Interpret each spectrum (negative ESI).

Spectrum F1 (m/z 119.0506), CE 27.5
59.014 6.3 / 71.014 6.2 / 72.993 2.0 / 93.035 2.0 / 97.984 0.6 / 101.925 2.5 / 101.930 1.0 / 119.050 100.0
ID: Ion C8H7O-, likely [M-H]- of C8H8O; structure open.

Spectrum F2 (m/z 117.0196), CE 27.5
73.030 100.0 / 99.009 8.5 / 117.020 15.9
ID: Likely Succinic acid, O=C(O)CCC(=O)O (C4H6O4, [M-H]-).
Peak assignments: 73.030 C3H5O2- (loss of CO2) | 99.009 C4H3O3- (loss of H2O) | 117.020 C4H5O4- precursor
Possible structures for C4H6O4 [M-H]- (probability): Succinic acid, O=C(O)CCC(=O)O (0.73) | not listed (0.27)

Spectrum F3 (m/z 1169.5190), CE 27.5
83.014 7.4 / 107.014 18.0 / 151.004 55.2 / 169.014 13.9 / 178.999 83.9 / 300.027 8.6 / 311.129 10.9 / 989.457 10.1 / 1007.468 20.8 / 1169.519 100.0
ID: Neutral losses: C6H10O5 to 1007.468, C6H12O6 to 989.457. Low-mass fragments fit 83.014 C4H3O2-.

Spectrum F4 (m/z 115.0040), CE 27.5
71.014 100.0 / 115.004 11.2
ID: Likely Fumaric acid, O=C(O)C=CC(=O)O (C4H4O4, [M-H]-).
Peak assignments: 71.014 C3H3O2- (loss of CO2) | 115.004 C4H3O4- precursor
Possible structures for C4H4O4 [M-H]- (probability): Fumaric acid, O=C(O)C=CC(=O)O (0.81) | not listed (0.19)

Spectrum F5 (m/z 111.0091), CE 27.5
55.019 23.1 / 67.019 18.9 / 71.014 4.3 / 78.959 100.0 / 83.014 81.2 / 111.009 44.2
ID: Ion C5H3O3-, likely [M-H]- of C5H4O3; structure open.
Peak assignments: 55.019 C3H3O- (loss of C2O2) | 67.019 C4H3O- (loss of CO2) | 83.014 C4H3O2- (loss of CO) | 111.009 C5H3O3- precursor
Possible structures for C5H4O3 [M-H]- (probability): 3-hydroxy-2H-pyran-2-one, O=c1occcc1O (0.30) | 5-hydroxyfuran-2-carbaldehyde, O=Cc1ccc(O)o1 (0.11) | 3-hydroxyfuran-2-carbaldehyde, O=Cc1occc1O (0.06) | 5-hydroxypyran-2-one, O=c1ccc(O)co1 (0.05) | 5-hydroxycyclopent-3-ene-1,2-dione, O=C1C=CC(O)C1=O (in silico) (0.03) | not listed (0.45)

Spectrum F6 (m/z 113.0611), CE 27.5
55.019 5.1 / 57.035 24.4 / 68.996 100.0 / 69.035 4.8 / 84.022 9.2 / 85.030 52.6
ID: Ion C6H9O2-, likely [M-H]- of C6H10O2; structure open. Some main peaks are unassigned, so the spectrum may be mixed.

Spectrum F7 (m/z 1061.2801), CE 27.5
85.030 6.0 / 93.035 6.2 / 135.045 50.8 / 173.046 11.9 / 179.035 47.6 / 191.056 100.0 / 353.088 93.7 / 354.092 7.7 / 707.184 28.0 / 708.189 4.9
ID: Low-mass fragments fit 93.035 C6H5O-, 85.030 C4H5O2-.

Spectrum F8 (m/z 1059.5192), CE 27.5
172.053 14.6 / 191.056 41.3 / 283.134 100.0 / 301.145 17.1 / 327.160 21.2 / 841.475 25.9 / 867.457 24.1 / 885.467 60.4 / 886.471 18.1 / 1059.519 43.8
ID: No annotation.

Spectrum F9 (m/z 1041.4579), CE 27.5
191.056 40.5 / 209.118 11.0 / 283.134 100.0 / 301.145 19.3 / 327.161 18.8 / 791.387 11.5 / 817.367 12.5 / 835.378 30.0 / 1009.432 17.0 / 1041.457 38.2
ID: Neutral losses: CH4O to 1009.432.

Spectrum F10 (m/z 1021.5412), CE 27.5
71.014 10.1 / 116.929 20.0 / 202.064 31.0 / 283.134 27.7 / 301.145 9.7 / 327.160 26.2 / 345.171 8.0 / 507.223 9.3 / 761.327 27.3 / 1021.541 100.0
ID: Low-mass fragments fit 71.014 C3H3O2-.

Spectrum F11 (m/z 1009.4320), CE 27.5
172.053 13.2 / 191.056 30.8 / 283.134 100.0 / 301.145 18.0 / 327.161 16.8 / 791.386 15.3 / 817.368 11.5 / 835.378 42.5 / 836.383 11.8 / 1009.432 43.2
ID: Not annotated.

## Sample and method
Species named by the depositors: Houttuynia cordata
Acquired on: Q Exactive
Title: Reference metabolome of Houttuynia cordata, several tissues, redundant spectra removed
